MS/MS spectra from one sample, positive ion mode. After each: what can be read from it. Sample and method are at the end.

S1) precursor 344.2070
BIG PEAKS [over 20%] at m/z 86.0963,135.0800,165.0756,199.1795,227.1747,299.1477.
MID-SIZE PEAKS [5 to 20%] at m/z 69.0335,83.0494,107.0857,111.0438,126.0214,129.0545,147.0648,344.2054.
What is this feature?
Best ion formula, uncertain: C17H30NO6+. This ion alone may not settle the call. Retention time: 4.5 min.
Annotated peaks: 69.0335: C4H5O+; 83.0494: C5H7O+; 86.0963: C5H12N+; 107.0857: C8H11+; 111.0438: C6H7O2+; 129.0545: C6H9O3+; 135.0800: C9H11O+; 147.0648: C6H11O4+ (loss of C11H19NO2); 165.0756: C6H13O5+ (loss of C11H17NO); 299.1477: C15H23O6+ (loss of C2H7N); 344.2054: C17H30NO6+ precursor

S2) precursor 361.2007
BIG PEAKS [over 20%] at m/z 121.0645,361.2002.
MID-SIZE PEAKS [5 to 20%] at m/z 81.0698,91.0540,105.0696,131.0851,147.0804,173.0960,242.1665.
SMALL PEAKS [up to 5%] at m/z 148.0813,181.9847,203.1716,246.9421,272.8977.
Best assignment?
Likely formula C21H28O5 ([M+H]+, ion C21H29O5+). Likely class: Steroids and steroid derivatives. Retention time: 5.2 min.
Annotated peaks: 81.0698: C6H9+; 91.0540: C7H7+; 105.0696: C8H9+; 121.0645: C8H9O+; 131.0851: C10H11+; 147.0804: C10H11O+; 173.0960: C12H13O+ (loss of C9H16O4); 242.1665: C17H22O+•; 361.2002: C21H29O5+ precursor
Structure candidates for C21H28O5 [M+H]+, most likely first: Aldosterone, CC12CCC(=O)C=C1CCC1C2C(O)CC2(C=O)C(C(=O)CO)CCC12 (0.06); CC12C=CC(=O)C=C1CCC1C2C(O)CC2(C)C1CCC(=O)C2(O)CO (0.05); CC1CC2C3CCC4=CC(=O)C=CC4(C)C3C(O)CC2(C)C1(O)C(=O)O (0.04); prednisolone, CC12C=CC(=O)C=C1CCC1C2C(O)CC2(C)C1CCC2(O)C(=O)CO (0.04); COC1CC2(C)C(C(=O)CO)OCC2C2CCC3=CC(=O)C=CC3(C)C12 (0.04); other (0.77)

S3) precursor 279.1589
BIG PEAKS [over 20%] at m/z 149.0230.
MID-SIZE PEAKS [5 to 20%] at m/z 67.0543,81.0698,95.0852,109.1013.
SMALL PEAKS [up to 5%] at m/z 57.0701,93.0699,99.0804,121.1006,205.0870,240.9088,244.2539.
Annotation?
[M+H]+ of C16H22O4; a weak lead is Dibutyl phthalate, CCCCOC(=O)c1ccccc1C(=O)OCCCC or something close to it. Likely class: Benzene and substituted derivatives. Retention time: 9.8 min.
Annotated peaks: 57.0701: C4H9+; 67.0543: C5H7+; 81.0698: C6H9+ (loss of C10H14O4); 93.0699: C7H9+ (loss of C9H14O4); 95.0852: C7H11+ (loss of C9H12O4); 109.1013: C8H13+ (loss of C8H10O4); 149.0230: C8H5O3+ (loss of C8H18O)
Structure candidates for C16H22O4 [M+H]+, most likely first: Dibutyl phthalate, CCCCOC(=O)c1ccccc1C(=O)OCCCC (0.65); Diisobutyl phthalate, CC(C)COC(=O)c1ccccc1C(=O)OCC(C)C (0.08); other (0.27)

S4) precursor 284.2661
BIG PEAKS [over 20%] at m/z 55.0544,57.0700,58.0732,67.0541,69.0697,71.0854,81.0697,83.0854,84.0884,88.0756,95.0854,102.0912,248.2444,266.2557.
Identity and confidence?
Composition C18H35O2+; not identified further. The selected precursor is its M+1 isotope peak. Retention time: 1.9 min.

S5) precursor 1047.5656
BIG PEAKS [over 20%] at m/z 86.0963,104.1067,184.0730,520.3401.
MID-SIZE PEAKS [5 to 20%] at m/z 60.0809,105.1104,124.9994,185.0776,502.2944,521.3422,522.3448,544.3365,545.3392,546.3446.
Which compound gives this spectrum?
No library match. No formula scored well. Small ions: 104.1067 C5H14NO+, 86.0963 C5H12N+, 60.0809 C3H10N+. Commonly read as 104.1067 (choline), though other structures fit. Retention time: 7.4 min.

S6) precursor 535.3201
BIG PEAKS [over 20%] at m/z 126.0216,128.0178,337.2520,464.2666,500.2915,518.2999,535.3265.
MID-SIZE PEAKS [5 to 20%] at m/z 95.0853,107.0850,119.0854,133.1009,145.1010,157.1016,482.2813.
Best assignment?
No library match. No formula scored well. Small ions: 145.1010 C11H13+, 133.1009 C10H13+, 119.0854 C9H11+, 107.0850 C8H11+, 95.0853 C7H11+. Retention time: 5.3 min.

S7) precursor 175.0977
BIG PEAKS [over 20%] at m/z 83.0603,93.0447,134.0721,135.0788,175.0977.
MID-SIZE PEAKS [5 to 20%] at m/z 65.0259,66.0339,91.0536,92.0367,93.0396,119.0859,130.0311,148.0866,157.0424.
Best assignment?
Composition C9H11N4+; not identified further. Retention time: 9.0 min.
Annotated peaks: 65.0259: C4H3N+•; 66.0339: C4H4N+ (loss of C5H7N3); 83.0603: C4H7N2+ (loss of C5H4N2); 91.0536: C7H7+ (loss of C2H4N4); 92.0367: C5H4N2+•; 93.0447: C5H5N2+ (loss of C4H6N2); 135.0788: C7H9N3+•; 148.0866: C8H10N3+ (loss of HCN); 175.0977: C9H11N4+ precursor

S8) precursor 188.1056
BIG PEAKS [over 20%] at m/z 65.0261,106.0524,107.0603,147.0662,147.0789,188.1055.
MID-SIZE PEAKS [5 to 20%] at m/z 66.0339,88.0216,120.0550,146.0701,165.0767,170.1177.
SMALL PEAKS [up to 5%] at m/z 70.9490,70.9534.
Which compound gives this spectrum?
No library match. No formula scored well. Small ions: 147.0662 C7H7N4+, 120.0550 C6H6N3+, 66.0339 C4H4N+. Retention time: 10.0 min.

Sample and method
Species: Mus musculus
MS platform: Q Exactive
Study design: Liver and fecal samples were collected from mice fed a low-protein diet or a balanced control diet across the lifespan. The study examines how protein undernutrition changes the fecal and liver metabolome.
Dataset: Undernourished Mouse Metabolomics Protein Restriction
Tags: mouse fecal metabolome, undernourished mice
